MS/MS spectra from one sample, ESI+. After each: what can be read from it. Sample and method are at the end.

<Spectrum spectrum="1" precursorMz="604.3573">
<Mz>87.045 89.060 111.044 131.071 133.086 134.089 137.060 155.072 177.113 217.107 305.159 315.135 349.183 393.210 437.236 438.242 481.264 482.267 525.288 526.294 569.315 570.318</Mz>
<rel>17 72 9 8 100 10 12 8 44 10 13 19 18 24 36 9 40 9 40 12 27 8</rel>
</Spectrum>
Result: Low-mass fragments fit 89.060 C4H9O2+, 87.045 C4H7O2+. Commonly read as 89.060 (polyethylene glycol unit), though other structures fit. Candidate ion formulas, none certain: C30H56NO7P2+ (97% of fragment height). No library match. RT 256 s.

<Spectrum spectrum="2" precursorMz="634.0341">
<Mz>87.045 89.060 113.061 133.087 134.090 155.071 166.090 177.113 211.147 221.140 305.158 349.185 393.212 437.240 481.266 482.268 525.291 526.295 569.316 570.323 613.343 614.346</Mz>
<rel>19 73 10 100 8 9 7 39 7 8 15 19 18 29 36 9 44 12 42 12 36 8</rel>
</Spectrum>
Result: Low-mass fragments fit 113.061 C6H9O2+, 89.060 C4H9O2+, 87.045 C4H7O2+. Commonly read as 89.060 (polyethylene glycol unit), though other structures fit. Formula: undetermined. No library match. RT 257 s.

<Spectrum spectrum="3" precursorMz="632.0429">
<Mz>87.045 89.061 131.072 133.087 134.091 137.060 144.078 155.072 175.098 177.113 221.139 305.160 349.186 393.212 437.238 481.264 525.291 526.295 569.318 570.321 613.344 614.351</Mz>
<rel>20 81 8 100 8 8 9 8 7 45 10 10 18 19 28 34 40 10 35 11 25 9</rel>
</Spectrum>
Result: Low-mass fragments fit 89.061 C4H9O2+, 87.045 C4H7O2+. Commonly read as 89.061 (polyethylene glycol unit), though other structures fit. Formula: undetermined. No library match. RT 257 s.

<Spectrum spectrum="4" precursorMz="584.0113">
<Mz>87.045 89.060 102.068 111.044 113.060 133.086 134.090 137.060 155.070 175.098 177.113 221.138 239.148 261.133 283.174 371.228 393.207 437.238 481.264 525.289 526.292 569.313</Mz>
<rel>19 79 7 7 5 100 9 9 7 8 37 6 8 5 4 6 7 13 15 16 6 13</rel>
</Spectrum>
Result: Low-mass fragments fit 89.060 C4H9O2+, 87.045 C4H7O2+. Commonly read as 89.060 (polyethylene glycol unit), though other structures fit. Formula: undetermined. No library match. RT 254 s.

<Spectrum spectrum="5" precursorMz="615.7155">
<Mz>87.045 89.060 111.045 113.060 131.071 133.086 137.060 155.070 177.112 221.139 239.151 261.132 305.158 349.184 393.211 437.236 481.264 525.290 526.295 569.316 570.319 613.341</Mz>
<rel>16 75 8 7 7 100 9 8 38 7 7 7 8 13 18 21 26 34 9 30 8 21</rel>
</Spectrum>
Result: Low-mass fragments fit 89.060 C4H9O2+, 87.045 C4H7O2+. Commonly read as 89.060 (polyethylene glycol unit), though other structures fit. Formula: undetermined. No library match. RT 256 s.

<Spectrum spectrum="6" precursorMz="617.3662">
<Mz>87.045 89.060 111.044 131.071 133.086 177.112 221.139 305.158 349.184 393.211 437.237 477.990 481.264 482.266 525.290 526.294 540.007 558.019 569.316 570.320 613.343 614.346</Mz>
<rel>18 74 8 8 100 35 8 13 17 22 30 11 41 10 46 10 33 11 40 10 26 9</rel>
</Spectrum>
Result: Tentative composition C35H49N6O2S+. Another ion of the same compound would help confirm this. RT 255 s.
Annotated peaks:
  87.045: C4H7O2+
  111.044: C6H7O2+

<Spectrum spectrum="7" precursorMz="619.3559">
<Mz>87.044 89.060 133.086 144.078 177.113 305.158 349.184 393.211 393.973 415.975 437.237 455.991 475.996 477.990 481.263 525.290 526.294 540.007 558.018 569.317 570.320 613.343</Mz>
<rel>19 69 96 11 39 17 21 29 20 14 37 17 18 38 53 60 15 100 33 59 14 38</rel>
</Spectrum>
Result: Low-mass fragments fit 89.060 C4H9O2+, 87.044 C4H7O2+. Commonly read as 89.060 (polyethylene glycol unit), though other structures fit. Formula: undetermined. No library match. RT 255 s.

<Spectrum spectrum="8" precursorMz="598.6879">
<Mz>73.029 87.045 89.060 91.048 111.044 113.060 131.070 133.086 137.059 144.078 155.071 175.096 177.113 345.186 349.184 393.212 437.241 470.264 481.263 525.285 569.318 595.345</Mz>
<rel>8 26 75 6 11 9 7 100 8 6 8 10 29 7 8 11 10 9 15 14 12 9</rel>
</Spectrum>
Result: Low-mass fragments fit 89.060 C4H9O2+, 87.045 C4H7O2+, 73.029 C3H5O2+. Commonly read as 89.060 (polyethylene glycol unit), though other structures fit. Formula: undetermined. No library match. RT 256 s.

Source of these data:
Sample origin: Homo sapiens
Mass spectrometer: maXis
Preparation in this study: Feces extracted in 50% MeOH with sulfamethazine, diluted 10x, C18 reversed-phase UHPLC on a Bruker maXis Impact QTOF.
This injection: clinical group: HIV infection with opioid and methamphetamine addiction; method: C18 RP-UHPLC, Bruker maXis Impact; extract: 50% methanol; treatment: with buffer; material: feces
Study: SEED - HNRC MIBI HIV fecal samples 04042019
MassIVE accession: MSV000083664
